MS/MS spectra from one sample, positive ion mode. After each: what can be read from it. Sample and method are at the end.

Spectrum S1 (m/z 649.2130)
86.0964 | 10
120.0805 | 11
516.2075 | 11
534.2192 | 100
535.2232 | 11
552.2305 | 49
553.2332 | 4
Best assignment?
Low-mass fragments fit 120.0805 C8H10N+, 86.0964 C5H12N+. RT 3.6 min.

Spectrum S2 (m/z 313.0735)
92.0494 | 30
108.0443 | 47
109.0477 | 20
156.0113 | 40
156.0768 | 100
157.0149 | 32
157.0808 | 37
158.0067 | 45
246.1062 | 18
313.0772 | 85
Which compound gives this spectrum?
Low-mass fragments fit 108.0443 C6H6NO+, 92.0494 C6H6N+. RT 3.6 min.

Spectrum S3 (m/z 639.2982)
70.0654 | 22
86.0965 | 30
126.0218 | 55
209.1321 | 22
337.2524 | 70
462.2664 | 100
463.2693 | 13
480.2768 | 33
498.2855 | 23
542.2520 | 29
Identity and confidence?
Ion formula probably C28H51N2O10S2+. Confidence 0.59. RT 3.7 min.
Structure candidates for C28H50N2O10S2 [M+H]+, most likely first: CC(CCC(=O)NCCS(=O)(=O)O)C1CCC2C3C(O)CC4CC(OS(=O)(=O)OCCN)CCC4(C)C3CC(O)C12C (in silico) (10%); other (90%)
Peak assignments: 70.0654: C4H8N+; 86.0965: C5H12N+; 126.0218: C2H8NO3S+; 462.2664: C26H40NO4S+ (C2H11NO6S lost); 480.2768: C26H42NO5S+ (C2H9NO5S lost); 542.2520: C27H42O9S+•

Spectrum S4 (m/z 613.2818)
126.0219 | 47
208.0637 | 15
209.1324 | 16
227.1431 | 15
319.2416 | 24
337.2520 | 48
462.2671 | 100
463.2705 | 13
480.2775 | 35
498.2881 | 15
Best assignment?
Composition C26H49N2O10S2+; not identified further. Class: Steroids and steroid derivatives. Confidence 0.99. RT 3.7 min.
Peak assignments: 126.0219: C2H8NO3S+; 208.0637: C7H14NO4S+; 227.1431: C16H19O+

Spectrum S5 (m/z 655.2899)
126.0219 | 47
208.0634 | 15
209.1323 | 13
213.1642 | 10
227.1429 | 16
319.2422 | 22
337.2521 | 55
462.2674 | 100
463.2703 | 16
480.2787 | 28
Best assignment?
Likely formula C28H47NO11S2 ([M+NH4]+, ion C28H51N2O11S2+). Confidence 0.74. RT 3.7 min.
Peak assignments: 126.0219: C2H8NO3S+; 208.0634: C7H14NO4S+; 213.1642: C16H21+; 227.1429: C16H19O+

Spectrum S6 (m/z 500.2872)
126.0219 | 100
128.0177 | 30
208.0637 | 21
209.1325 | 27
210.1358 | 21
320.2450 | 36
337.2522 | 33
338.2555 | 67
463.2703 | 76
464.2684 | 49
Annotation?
No confident match or formula. RT 3.7 min.

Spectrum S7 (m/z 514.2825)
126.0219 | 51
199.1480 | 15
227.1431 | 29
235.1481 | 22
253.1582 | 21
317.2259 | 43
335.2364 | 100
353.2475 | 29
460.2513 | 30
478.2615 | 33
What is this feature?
Tentatively 7-oxo-taurodeoxycholate, CC(CCC(=O)NCCS(=O)(=O)O)C1CCC2C3C(=O)CC4CC(O)CCC4(C)C3CC(O)C12C (C26H43NO7S, [M+H]+). Class: Steroids and steroid derivatives. Confidence 0.54. RT 3.8 min.
Structure candidates for C26H43NO7S [M+H]+, most likely first: 7-oxo-taurodeoxycholate, CC(CCC(=O)NCCS(=O)(=O)O)C1CCC2C3C(=O)CC4CC(O)CCC4(C)C3CC(O)C12C (54%); other (46%)
Peak assignments: 126.0219: C2H8NO3S+; 199.1480: C15H19+; 227.1431: C16H19O+; 235.1481: C18H19+; 253.1582: C18H21O+; 317.2259: C24H29+ (C2H15NO7S lost); 335.2364: C24H31O+ (C2H13NO6S lost); 353.2475: C24H33O2+ (C2H11NO5S lost); 460.2513: C26H38NO4S+ (3 H2O lost); 478.2615: C26H40NO5S+ (2 H2O lost)

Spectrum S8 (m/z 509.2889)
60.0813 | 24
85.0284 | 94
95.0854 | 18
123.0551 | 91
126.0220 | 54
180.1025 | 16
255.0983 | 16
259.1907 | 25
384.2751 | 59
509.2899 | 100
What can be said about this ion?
Likely formula C23H44N2O8S ([M+H]+, ion C23H45N2O8S+). Class: Fatty Acyls. Confidence 0.89. RT 3.9 min.
Structure candidates for C23H44N2O8S [M+H]+, most likely first: C[N+](C)(C)CC(CC(=O)[O-])OC(=O)CCCCCCCCCCCCC(=O)NCCS(=O)(=O)O (in silico) (21%); other (79%)
Peak assignments: 60.0813: C3H10N+; 85.0284: C4H5O2+; 95.0854: C7H11+; 123.0551: C6H7N2O+; 126.0220: C2H8NO3S+; 180.1025: C10H14NO2+; 255.0983: C11H15N2O5+; 259.1907: C14H27O4+; 384.2751: C21H38NO5+ (C2H7NO3S lost); 509.2899: C23H45N2O8S+ (precursor)

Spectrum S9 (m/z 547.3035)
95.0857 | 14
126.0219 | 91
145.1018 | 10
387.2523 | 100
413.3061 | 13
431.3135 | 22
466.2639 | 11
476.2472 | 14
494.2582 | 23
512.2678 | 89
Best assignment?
Ion formula probably C26H47N2O8S+. Confidence 0.54. RT 4.0 min.
Peak assignments: 95.0857: C7H11+; 126.0219: C2H8NO3S+; 145.1018: C11H13+; 387.2523: C24H35O4+ (C2H12N2O4S lost); 431.3135: C22H43N2O6+ (C4H4O2S lost); 466.2639: C25H40NO5S+ (CH7NO3 lost); 476.2472: C26H38NO5S+ (H9NO3 lost); 494.2582: C26H40NO6S+ (2 H2O + NH3 lost); 512.2678: C26H42NO7S+ (H2O + NH3 lost)

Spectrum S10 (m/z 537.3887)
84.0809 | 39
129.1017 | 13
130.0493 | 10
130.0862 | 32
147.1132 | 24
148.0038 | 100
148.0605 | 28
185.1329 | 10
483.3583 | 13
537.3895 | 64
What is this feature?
Likely Lys-CA, CC(CCC(=O)NC(CCCCN)C(=O)O)C1CCC2C3C(O)CC4CC(O)CCC4(C)C3CC(O)C12C or a close isomer (C30H52N2O6, [M+H]+). Class: Steroids and steroid derivatives. This scan alone may not settle the call. Confidence 0.76. RT 4.1 min.
Structure candidates for C30H52N2O6 [M+H]+, most likely first: Lys-CA, CC(CCC(=O)NC(CCCCN)C(=O)O)C1CCC2C3C(O)CC4CC(O)CCC4(C)C3CC(O)C12C (28%); other (72%)
Peak assignments: 84.0809: C5H10N+; 129.1017: C6H13N2O+; 130.0493: C5H8NO3+; 130.0862: C6H12NO2+; 147.1132: C6H15N2O2+; 148.0605: C5H10NO4+; 185.1329: C14H17+; 483.3583: C30H47N2O3+ (3 H2O lost); 537.3895: C30H53N2O6+ (precursor)

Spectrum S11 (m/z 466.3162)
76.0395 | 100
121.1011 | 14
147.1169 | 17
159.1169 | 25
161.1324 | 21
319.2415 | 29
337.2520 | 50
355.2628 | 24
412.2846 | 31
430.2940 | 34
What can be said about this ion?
Tentatively glycohyocholic acid, CC(CCC(=O)NCC(=O)O)C1CCC2C3C(O)C(O)C4CC(O)CCC4(C)C3CCC12C (C26H43NO6, [M+H]+). Class: Steroids and steroid derivatives. Confidence 0.68. RT 4.2 min.
Structure candidates for C26H43NO6 [M+H]+, most likely first: glycohyocholic acid, CC(CCC(=O)NCC(=O)O)C1CCC2C3C(O)C(O)C4CC(O)CCC4(C)C3CCC12C (68%); other (32%)
Peak assignments: 76.0395: C2H6NO2+; 121.1011: C9H13+; 147.1169: C11H15+; 159.1169: C12H15+; 161.1324: C12H17+; 319.2415: C24H31+ (C2H13NO6 lost); 337.2520: C24H33O+ (C2H11NO5 lost); 355.2628: C24H35O2+ (C2H9NO4 lost); 412.2846: C26H38NO3+ (3 H2O lost); 430.2940: C26H40NO4+ (2 H2O lost)

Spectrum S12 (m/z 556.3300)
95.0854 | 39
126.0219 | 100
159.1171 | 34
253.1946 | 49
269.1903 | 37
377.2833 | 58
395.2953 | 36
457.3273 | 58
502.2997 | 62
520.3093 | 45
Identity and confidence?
Likely formula C29H49NO7S ([M+H]+, ion C29H50NO7S+). Class: Steroids and steroid derivatives. Confidence 0.83. RT 4.4 min.
Peak assignments: 95.0854: C7H11+; 126.0219: C2H8NO3S+; 159.1171: C12H15+; 253.1946: C19H25+; 269.1903: C19H25O+; 377.2833: C27H37O+ (C2H13NO6S lost); 395.2953: C27H39O2+ (C2H11NO5S lost); 502.2997: C29H44NO4S+ (3 H2O lost); 520.3093: C29H46NO5S+ (2 H2O lost)

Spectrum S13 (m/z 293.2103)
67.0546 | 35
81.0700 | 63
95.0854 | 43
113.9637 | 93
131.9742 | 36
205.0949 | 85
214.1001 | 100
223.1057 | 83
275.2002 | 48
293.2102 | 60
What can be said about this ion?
Ion formula probably C18H29O3+. Confidence 0.74. RT 4.5 min.
Peak assignments: 67.0546: C5H7+; 81.0700: C6H9+; 95.0854: C7H11+ (C11H18O3 lost); 275.2002: C18H27O2+ (H2O lost); 293.2102: C18H29O3+ (precursor)

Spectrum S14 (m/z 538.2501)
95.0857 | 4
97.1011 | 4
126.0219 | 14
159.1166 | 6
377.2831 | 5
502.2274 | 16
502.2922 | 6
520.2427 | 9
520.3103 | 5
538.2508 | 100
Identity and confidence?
Low-mass fragments fit 159.1166 C12H15+, 97.1011 C7H13+, 95.0857 C7H11+. RT 4.7 min.

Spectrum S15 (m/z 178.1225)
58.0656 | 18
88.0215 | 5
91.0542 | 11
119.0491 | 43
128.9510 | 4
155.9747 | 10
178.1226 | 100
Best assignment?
Likely formula C11H16NO ([M]+, ion C11H16NO+). This scan alone may not settle the call. Confidence 0.82. RT 5.1 min.
Structure candidates for C11H16NO [M]+, most likely first: (2-formylphenyl)methyl-trimethylazanium, C[N+](C)(C)Cc1ccccc1C=O (31%); trimethyl(phenacyl)azanium, C[N+](C)(C)CC(=O)c1ccccc1 (12%); (3-formylphenyl)methyl-trimethylazanium, C[N+](C)(C)Cc1cccc(C=O)c1 (11%); (4-formylphenyl)methyl-trimethylazanium, C[N+](C)(C)Cc1ccc(C=O)cc1 (9%); other (37%)
Peak assignments: 58.0656: C3H8N+ (C8H8O lost); 91.0542: C7H7+ (C4H9NO lost); 119.0491: C8H7O+ (C3H9N lost); 178.1226: C11H16NO+ (precursor)

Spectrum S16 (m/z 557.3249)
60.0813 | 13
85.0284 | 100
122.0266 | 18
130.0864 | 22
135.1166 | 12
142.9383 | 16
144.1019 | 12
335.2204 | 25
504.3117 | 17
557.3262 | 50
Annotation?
Low-mass fragments fit 144.1019 C7H14NO2+, 135.1166 C10H15+, 130.0864 C6H12NO2+, 85.0284 C4H5O2+, 60.0813 C3H10N+. Possible markers: 85.0284 (the acylcarnitine marker). Ranked ion formulas (unconfirmed): C28H49N2O7S+ (94% of fragment height). RT 5.3 min.

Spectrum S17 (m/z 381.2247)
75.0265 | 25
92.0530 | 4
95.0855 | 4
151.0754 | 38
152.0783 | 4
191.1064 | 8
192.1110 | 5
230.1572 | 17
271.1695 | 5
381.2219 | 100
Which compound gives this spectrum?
Low-mass fragments fit 95.0855 C7H11+. RT 5.4 min.

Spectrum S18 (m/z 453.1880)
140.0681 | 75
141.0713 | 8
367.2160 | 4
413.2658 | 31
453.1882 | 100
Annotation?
Ion formula probably C24H30NaO7+. This ion alone may not settle the call. Some main peaks are unassigned, so the spectrum may be mixed. RT 5.4 min.

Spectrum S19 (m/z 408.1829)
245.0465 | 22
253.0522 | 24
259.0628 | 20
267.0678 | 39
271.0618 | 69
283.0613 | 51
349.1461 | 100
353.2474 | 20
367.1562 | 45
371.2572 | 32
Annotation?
No annotation. RT 5.6 min.

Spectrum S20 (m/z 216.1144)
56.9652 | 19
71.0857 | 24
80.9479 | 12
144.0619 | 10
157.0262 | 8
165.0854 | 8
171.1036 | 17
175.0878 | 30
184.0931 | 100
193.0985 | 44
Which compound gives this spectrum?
Low-mass fragments fit 71.0857 C5H11+. RT 6.0 min.

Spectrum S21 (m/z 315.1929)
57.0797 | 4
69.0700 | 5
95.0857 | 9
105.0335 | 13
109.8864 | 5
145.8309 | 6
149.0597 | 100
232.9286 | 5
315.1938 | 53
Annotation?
Tentatively 2-nonoxyethyl benzoate, CCCCCCCCCOCCOC(=O)c1ccccc1 (C18H28O3, [M+Na]+). Confidence 0.65. RT 6.1 min.
Structure candidates for C18H28O3 [M+Na]+, most likely first: 2-nonoxyethyl benzoate, CCCCCCCCCOCCOC(=O)c1ccccc1 (65%); other (35%)
Peak assignments: 69.0700: C5H9+; 95.0857: C7H11+; 105.0335: C7H5O+; 149.0597: C9H9O2+ (C9H19NaO lost); 315.1938: C18H28NaO3+ (precursor)

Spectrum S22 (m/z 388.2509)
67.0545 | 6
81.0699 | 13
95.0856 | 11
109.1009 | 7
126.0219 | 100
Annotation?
Probably FA 18:2 amide of taurine, C20H37NO4S, as [M+H]+. Confidence 0.82. RT 6.2 min.
Peak assignments: 67.0545: C5H7+; 81.0699: C6H9+; 95.0856: C7H11+; 109.1009: C8H13+; 126.0219: C2H8NO3S+

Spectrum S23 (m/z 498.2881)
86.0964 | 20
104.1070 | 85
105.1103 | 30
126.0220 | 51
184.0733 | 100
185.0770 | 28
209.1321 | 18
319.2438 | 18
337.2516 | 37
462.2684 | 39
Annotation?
Losses from the precursor: 2 H2O to 462.2684. Ranked ion formulas (unconfirmed): C26H44NO6S+ (80% of fragment height). Under C26H44NO6S+: main product ions: 462.2684 C26H40NO4S+, 337.2516 C24H33O+, 319.2438 C21H35S+, 209.1321 C16H17+, 126.0220 C2H8NO3S+, 104.1070 C5H14NO+, 86.0964 C5H12N+. RT 6.2 min.

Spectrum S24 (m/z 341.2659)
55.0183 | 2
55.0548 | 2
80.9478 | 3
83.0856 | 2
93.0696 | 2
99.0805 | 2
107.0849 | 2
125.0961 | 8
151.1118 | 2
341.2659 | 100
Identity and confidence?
Likely Triethylene Glycol Monododecyl Ether, CCCCCCCCCCCCOCCOCCOCCO or a close isomer (C18H38O4, [M+Na]+). Class: Organooxygen compounds. This ion alone may not settle the call. Confidence 0.73. RT 7.1 min.
Peak assignments: 55.0183: C3H3O+; 55.0548: C4H7+; 83.0856: C6H11+; 93.0696: C7H9+; 99.0805: C6H11O+; 107.0849: C8H11+; 125.0961: C8H13O+; 151.1118: C10H15O+ (C8H23NaO3 lost); 341.2659: C18H38NaO4+ (precursor)

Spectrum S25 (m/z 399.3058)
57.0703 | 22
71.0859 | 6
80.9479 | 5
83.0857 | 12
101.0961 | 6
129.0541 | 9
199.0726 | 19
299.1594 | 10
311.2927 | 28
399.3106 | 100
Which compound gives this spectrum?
Low-mass fragments fit 101.0961 C6H13O+, 83.0857 C6H11+, 71.0859 C5H11+, 57.0703 C4H9+. RT 7.3 min.

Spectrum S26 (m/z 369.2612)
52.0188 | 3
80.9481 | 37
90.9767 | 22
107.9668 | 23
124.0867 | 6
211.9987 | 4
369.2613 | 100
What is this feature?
Composition C19H38NaO5+; not identified further. This ion alone may not settle the call. RT 7.7 min.

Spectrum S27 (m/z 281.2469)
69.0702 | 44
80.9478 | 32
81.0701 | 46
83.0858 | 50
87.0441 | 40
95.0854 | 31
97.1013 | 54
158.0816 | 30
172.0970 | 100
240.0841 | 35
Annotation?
Ion formula probably C18H33O2+. Confidence 0.56. RT 7.8 min.
Peak assignments: 69.0702: C5H9+; 81.0701: C6H9+; 83.0858: C6H11+ (C12H22O2 lost); 87.0441: C4H7O2+ (C14H26 lost); 95.0854: C7H11+ (C11H22O2 lost); 97.1013: C7H13+ (C11H20O2 lost)

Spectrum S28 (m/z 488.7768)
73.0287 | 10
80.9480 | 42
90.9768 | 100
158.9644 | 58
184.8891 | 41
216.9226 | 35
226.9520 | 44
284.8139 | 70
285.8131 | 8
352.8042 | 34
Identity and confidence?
Reads as inorganic or metal-containing ion. Confidence 0.80. RT 9.0 min.

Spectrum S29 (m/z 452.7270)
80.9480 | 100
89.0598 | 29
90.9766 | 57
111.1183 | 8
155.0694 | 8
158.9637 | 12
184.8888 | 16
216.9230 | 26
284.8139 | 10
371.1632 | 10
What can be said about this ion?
Reads as inorganic or metal-containing ion. Confidence 0.80. RT 9.1 min.

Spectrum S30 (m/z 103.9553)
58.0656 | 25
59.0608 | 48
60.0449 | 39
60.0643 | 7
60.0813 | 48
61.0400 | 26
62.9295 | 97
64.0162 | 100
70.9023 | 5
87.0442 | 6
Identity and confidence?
No annotation. RT 9.2 min.

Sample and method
Organism or sample type: Mus musculus
Instrument: Q Exactive
Preparation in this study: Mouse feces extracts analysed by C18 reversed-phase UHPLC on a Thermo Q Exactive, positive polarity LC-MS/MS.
Material: feces
Medium: high-fat diet
Dataset: SEED - Fpr1
MassIVE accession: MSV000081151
